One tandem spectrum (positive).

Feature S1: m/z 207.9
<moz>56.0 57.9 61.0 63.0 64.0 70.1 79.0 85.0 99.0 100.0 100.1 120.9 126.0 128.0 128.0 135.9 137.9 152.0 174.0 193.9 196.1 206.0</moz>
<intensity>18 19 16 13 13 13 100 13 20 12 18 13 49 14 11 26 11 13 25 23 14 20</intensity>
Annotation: Likely inorganic or metal-containing ion. A better scan would help confirm this. It comes off at 12.0 min.

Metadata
Source: Brachypodium distachyon
Mass spectrometer: TripleTOF 6600
Preparation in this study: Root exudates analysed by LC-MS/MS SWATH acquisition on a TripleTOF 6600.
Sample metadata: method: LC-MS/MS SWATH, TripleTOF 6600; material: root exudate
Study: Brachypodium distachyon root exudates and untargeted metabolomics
